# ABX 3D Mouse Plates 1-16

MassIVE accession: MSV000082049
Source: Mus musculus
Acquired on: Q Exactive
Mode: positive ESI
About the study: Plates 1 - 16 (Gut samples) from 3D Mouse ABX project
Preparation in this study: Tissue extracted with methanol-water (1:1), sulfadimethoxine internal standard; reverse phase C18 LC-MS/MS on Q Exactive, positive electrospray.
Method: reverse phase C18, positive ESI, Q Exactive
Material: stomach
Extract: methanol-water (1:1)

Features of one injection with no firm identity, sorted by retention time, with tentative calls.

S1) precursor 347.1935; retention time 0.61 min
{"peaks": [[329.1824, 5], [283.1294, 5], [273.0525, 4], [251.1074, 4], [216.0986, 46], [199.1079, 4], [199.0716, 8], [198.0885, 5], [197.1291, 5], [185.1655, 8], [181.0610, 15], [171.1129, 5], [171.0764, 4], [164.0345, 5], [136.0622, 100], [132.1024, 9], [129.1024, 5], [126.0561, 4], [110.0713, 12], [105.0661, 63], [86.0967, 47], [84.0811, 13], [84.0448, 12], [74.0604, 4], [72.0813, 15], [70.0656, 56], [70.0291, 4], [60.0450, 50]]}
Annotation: Composition C14H27N4O6+; not identified further.
Assigned peaks: 60.0450: C2H6NO+; 70.0291: C3H4NO+; 70.0656: C4H8N+; 72.0813: C4H10N+; 74.0604: C3H8NO+; 84.0448: C4H6NO+; 84.0811: C5H10N+; 86.0967: C5H12N+; 105.0661: C3H9N2O2+; 110.0713: C5H8N3+; 126.0561: C6H8NO2+; 129.1024: C6H13N2O+; 132.1024: C6H14NO2+; 164.0345: C8H6NO3+; 171.0764: C7H11N2O3+; 171.1129: C8H15N2O2+; 181.0610: C8H9N2O3+; 185.1655: C10H21N2O+; 197.1291: C10H17N2O2+; 198.0885: C8H12N3O3+; 199.0716: C8H11N2O4+; 199.1079: C9H15N2O3+; 216.0986: C8H14N3O4+; 283.1294: C13H19N2O5+; 329.1824: C14H25N4O5+

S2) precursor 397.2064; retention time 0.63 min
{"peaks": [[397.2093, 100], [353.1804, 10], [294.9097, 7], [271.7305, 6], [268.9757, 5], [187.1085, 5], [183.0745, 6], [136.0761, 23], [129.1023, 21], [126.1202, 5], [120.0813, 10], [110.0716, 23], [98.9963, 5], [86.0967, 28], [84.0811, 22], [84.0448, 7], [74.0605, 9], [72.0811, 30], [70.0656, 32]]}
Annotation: Candidate ion formulas, none certain: C22H29N4OS+ 0.58. The first would be C22H28N4OS as [M+H]+. If C22H29N4OS+: fragment formulas: 353.1804 C20H25N4S+, 136.0761 C8H10NO+, 129.1023 C6H13N2O+, 120.0813 C8H10N+, 110.0716 C5H8N3+, 86.0967 C5H12N+, 84.0811 C5H10N+, 84.0448 C4H6NO+, 74.0605 C3H8NO+, 72.0811 C4H10N+, 70.0656 C4H8N+. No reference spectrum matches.

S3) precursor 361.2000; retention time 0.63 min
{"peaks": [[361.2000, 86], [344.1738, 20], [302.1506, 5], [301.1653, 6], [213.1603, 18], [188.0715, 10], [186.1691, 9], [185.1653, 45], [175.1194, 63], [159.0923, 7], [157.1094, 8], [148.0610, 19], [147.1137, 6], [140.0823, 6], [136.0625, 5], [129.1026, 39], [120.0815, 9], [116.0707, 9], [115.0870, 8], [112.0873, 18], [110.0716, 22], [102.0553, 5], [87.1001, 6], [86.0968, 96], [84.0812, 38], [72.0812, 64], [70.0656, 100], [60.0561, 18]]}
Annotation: Ion formula probably C17H25N6O3+. Likely class: Carboxylic acids and derivatives.
Ranked candidates for C17H24N6O3 [M+H]+: 39% N=C(N)NCCCC(N)C(=O)NC(Cc1c[nH]c2ccccc12)C(=O)O; 3% tryptophylarginine, NC(N)=NCCCC(NC(=O)C(N)Cc1c[nH]c2ccccc12)C(=O)O; 58% something else
Assigned peaks: 70.0656: C4H8N+; 72.0812: C4H10N+; 84.0812: C5H10N+; 86.0968: C5H12N+; 102.0553: C4H8NO2+; 110.0716: C5H8N3+; 112.0873: C5H10N3+; 115.0870: C5H11N2O+; 116.0707: C5H10NO2+; 120.0815: C8H10N+; 129.1026: C6H13N2O+; 136.0625: C5H6N5+; 140.0823: C6H10N3O+; 147.1137: C6H15N2O2+; 157.1094: C6H13N4O+; 159.0923: C10H11N2+; 175.1194: C6H15N4O2+; 185.1653: C10H21N2O+; 188.0715: C11H10NO2+; 213.1603: C11H21N2O2+; 301.1653: C16H21N4O2+; 302.1506: C16H20N3O3+; 344.1738: C17H22N5O3+; 361.2000: C17H25N6O3+ precursor

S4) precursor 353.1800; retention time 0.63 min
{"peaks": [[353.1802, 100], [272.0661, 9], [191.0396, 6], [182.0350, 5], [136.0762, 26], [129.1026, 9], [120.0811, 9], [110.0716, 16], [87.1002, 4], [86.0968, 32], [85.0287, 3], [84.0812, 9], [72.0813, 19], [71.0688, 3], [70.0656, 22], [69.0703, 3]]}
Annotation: Ion formula probably C11H25N6O7+. Possibly formed in the source.
Assigned peaks: 69.0703: C5H9+; 70.0656: C4H8N+; 72.0813: C4H10N+; 84.0812: C5H10N+; 85.0287: C4H5O2+; 86.0968: C5H12N+; 110.0716: C5H8N3+; 120.0811: C8H10N+; 129.1026: C6H13N2O+; 136.0762: C8H10NO+; 353.1802: C11H25N6O7+ precursor

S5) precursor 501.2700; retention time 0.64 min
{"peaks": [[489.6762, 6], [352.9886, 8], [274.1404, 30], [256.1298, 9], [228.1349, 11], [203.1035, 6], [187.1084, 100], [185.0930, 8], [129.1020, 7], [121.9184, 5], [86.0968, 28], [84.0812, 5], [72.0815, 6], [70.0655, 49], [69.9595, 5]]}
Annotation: Ion formula probably C21H37N6O8+. Likely class: Polypeptides.
Assigned peaks: 70.0655: C4H8N+; 72.0815: C4H10N+; 84.0812: C5H10N+; 86.0968: C5H12N+; 129.1020: C6H13N2O+; 185.0930: C8H13N2O3+; 187.1084: C8H15N2O3+; 228.1349: C10H18N3O3+; 256.1298: C11H18N3O4+; 274.1404: C11H20N3O5+

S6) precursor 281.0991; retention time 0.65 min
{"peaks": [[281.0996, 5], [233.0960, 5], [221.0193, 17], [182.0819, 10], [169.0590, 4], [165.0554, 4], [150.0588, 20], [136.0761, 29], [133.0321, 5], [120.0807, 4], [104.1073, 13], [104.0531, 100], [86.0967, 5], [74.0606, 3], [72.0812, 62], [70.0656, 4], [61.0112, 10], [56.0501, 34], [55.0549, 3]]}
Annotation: Tentatively H-met-met-oh, CSCCC(N)C(=O)NC(CCSC)C(=O)O or a related isomer (C10H20N2O3S2, [M+H]+). Likely class: Carboxylic acids and derivatives.
Ranked candidates for C10H20N2O3S2 [M+H]+: 57% H-met-met-oh, CSCCC(N)C(=O)NC(CCSC)C(=O)O; 43% something else
Assigned peaks: 56.0501: C3H6N+; 61.0112: C2H5S+; 72.0812: C4H10N+; 86.0967: C5H12N+; 104.0531: C4H10NS+; 104.1073: C5H14NO+; 120.0807: C8H10N+; 133.0321: C5H9O2S+; 136.0761: C8H10NO+; 150.0588: C5H12NO2S+; 233.0960: C9H17N2O3S+; 281.0996: C10H21N2O3S2+ precursor

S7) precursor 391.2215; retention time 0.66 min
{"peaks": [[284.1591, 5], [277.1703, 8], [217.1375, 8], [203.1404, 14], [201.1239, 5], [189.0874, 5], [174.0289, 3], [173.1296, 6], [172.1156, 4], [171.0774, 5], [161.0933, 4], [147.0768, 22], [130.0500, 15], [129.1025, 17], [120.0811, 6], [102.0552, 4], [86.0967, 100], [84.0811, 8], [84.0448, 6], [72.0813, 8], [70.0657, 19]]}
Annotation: Low-mass fragments fit 147.0768 C5H11N2O3+, 130.0500 C5H8NO3+, 129.1025 C6H13N2O+, 120.0811 C8H10N+, 86.0967 C5H12N+, 84.0811 C5H10N+, 84.0448 C4H6NO+, 72.0813 C4H10N+, 70.0657 C4H8N+. Often a marker: 86.0967 (leucine or isoleucine immonium), 70.0657 (proline immonium); isomers are possible. Formula: undetermined. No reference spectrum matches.

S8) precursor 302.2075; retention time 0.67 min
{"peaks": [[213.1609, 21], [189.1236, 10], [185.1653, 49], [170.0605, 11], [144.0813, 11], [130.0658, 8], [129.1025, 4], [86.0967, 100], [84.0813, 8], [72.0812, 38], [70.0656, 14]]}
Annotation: Tentatively Ile-Val-Ala, CCC(C)C(N)C(=O)NC(C(=O)NC(C)C(=O)O)C(C)C or a related isomer (C14H27N3O4, [M+H]+).
Ranked candidates for C14H27N3O4 [M+H]+: 24% Ile-Val-Ala, CCC(C)C(N)C(=O)NC(C(=O)NC(C)C(=O)O)C(C)C; 4% Val-Ile-Ala, CCC(C)C(NC(=O)C(N)C(C)C)C(=O)NC(C)C(=O)O; 3% Leu-Val-Ala, CC(C)CC(N)C(=O)NC(C(=O)NC(C)C(=O)O)C(C)C; 69% something else
Assigned peaks: 70.0656: C4H8N+; 72.0812: C4H10N+; 84.0813: C5H10N+; 86.0967: C5H12N+; 129.1025: C6H13N2O+; 130.0658: C9H8N+; 144.0813: C10H10N+; 185.1653: C10H21N2O+; 189.1236: C8H17N2O3+; 213.1609: C11H21N2O2+

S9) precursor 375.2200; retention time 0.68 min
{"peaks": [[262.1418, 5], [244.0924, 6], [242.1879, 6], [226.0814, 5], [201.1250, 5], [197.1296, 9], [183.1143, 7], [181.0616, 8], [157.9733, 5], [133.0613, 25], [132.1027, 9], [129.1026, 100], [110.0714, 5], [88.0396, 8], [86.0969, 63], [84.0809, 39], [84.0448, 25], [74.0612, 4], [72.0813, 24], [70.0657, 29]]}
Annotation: Low-mass fragments fit 132.1027 C6H14NO2+, 129.1026 C6H13N2O+, 88.0396 C3H6NO2+, 86.0969 C5H12N+, 84.0809 C5H10N+, 84.0448 C4H6NO+, 72.0813 C4H10N+, 70.0657 C4H8N+. Often a marker: 86.0969 (leucine or isoleucine immonium), 84.0809 (lysine or pipecolate immonium), 84.0448 (glutamate or glutamine fragment); isomers are possible. Formula: undetermined. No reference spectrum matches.

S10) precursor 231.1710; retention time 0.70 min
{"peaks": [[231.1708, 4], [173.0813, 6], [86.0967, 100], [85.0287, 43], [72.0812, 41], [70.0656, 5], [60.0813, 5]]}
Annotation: C11H23N2O3+; most likely C11H22N2O3 as [M+H]+. No structure assigned. Likely class: Carboxylic acids and derivatives.
Ranked candidates for C11H22N2O3 [M+H]+: 11% H-Ile-Val-OH, CCC(C)C(N)C(=O)NC(C(=O)O)C(C)C; 5% Leucylvaline, CC(C)CC(N)C(=O)NC(C(=O)O)C(C)C; 84% something else
Assigned peaks: 60.0813: C3H10N+; 70.0656: C4H8N+; 72.0812: C4H10N+; 85.0287: C4H5O2+; 86.0967: C5H12N+; 231.1708: C11H23N2O3+ precursor

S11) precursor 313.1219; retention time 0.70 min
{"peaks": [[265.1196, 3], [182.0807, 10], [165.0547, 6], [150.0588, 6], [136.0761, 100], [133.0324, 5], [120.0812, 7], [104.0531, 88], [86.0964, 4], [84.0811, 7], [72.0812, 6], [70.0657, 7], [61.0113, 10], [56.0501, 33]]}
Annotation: [M+H]+ of C14H20N2O4S; probably Methionyl-tyrosine, CSCCC(N)C(=O)NC(Cc1ccc(O)cc1)C(=O)O or a near isomer. Likely class: Carboxylic acids and derivatives.
Ranked candidates for C14H20N2O4S [M+H]+: 75% Methionyl-tyrosine, CSCCC(N)C(=O)NC(Cc1ccc(O)cc1)C(=O)O; 3% Tyr-Met, CSCCC(NC(=O)C(N)Cc1ccc(O)cc1)C(=O)O; 22% something else
Assigned peaks: 56.0501: C3H6N+; 61.0113: C2H5S+; 70.0657: C4H8N+; 72.0812: C4H10N+; 84.0811: C5H10N+; 86.0964: C5H12N+; 104.0531: C4H10NS+; 120.0812: C8H10N+; 133.0324: C5H9O2S+; 136.0761: C8H10NO+; 150.0588: C5H12NO2S+; 165.0547: C9H9O3+; 182.0807: C9H12NO3+

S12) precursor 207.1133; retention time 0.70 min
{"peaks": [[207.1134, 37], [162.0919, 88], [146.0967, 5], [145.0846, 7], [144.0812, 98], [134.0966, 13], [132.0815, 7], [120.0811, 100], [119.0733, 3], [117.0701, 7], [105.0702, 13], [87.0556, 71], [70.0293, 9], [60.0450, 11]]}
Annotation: C11H15N2O2+; most likely C11H14N2O2 as [M+H]+. No structure assigned.
Ranked candidates for C11H14N2O2 [M+H]+: 14% NC(=O)C1COC(c2ccccc2)CN1 (in silico); 86% something else
Assigned peaks: 60.0450: C2H6NO+; 70.0293: C3H4NO+; 87.0556: C3H7N2O+; 105.0702: C8H9+; 117.0701: C9H9+; 120.0811: C8H10N+; 132.0815: C9H10N+; 134.0966: C9H12N+; 144.0812: C10H10N+; 146.0967: C10H12N+; 162.0919: C10H12NO+; 207.1134: C11H15N2O2+ precursor

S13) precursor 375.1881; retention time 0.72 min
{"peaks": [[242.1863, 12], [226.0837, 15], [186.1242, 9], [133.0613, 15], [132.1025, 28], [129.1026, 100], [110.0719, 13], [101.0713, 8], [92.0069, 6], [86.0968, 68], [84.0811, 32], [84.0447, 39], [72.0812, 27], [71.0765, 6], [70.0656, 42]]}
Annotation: C15H27N4O7+; most likely C15H26N4O7 as [M+H]+. No structure assigned. This scan alone may not settle the call.
Ranked candidates for C15H26N4O7 [M+H]+: 6% Asn-Glu-Ile, CCC(C)C(NC(=O)C(CCC(=O)O)NC(=O)C(N)CC(N)=O)C(=O)O; 5% Asn-Glu-Leu, CC(C)CC(NC(=O)C(CCC(=O)O)NC(=O)C(N)CC(N)=O)C(=O)O; 89% something else
Assigned peaks: 70.0656: C4H8N+; 72.0812: C4H10N+; 84.0447: C4H6NO+; 84.0811: C5H10N+; 86.0968: C5H12N+; 101.0713: C4H9N2O+; 110.0719: C5H8N3+; 129.1026: C6H13N2O+; 132.1025: C6H14NO2+; 133.0613: C4H9N2O3+; 186.1242: C8H16N3O2+; 242.1863: C12H24N3O2+

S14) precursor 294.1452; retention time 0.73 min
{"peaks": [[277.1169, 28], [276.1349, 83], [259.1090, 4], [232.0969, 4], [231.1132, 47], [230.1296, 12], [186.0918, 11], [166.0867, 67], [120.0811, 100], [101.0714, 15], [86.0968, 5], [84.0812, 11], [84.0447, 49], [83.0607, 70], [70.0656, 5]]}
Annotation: Tentatively Gln-Phe, NC(=O)CCC(N)C(=O)NC(Cc1ccccc1)C(=O)O or a related isomer (C14H19N3O4, [M+H]+). Likely class: Carboxylic acids and derivatives.
Ranked candidates for C14H19N3O4 [M+H]+: 70% Gln-Phe, NC(=O)CCC(N)C(=O)NC(Cc1ccccc1)C(=O)O; 30% something else
Assigned peaks: 70.0656: C4H8N+; 83.0607: C4H7N2+; 84.0447: C4H6NO+; 84.0812: C5H10N+; 86.0968: C5H12N+; 101.0714: C4H9N2O+; 120.0811: C8H10N+; 166.0867: C9H12NO2+; 186.0918: C12H12NO+; 230.1296: C13H16N3O+; 231.1132: C13H15N2O2+; 259.1090: C14H15N2O3+; 276.1349: C14H18N3O3+

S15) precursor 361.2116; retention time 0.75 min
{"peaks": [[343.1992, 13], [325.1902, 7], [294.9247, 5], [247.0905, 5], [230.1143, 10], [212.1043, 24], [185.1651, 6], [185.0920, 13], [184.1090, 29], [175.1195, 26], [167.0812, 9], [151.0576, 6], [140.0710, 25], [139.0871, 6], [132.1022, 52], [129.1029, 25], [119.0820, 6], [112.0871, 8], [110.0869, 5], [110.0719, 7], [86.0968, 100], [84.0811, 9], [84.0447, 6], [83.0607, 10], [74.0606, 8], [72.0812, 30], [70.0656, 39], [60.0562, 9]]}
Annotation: Candidate ion formulas, none certain: C20H29N2O4+ 0.68. The first would be C20H28N2O4 as [M+H]+. If C20H29N2O4+: peaks explained: 185.1651 C10H21N2O+, 185.0920 C8H13N2O3+, 167.0812 C8H11N2O2+, 140.0710 C7H10NO2+, 139.0871 C7H11N2O+, 132.1022 C6H14NO2+, 129.1029 C6H13N2O+, 119.0820 C4H11N2O2+, 86.0968 C5H12N+, 84.0811 C5H10N+, 84.0447 C4H6NO+, 83.0607 C4H7N2+, 74.0606 C3H8NO+, 72.0812 C4H10N+, 70.0656 C4H8N+. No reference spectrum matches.
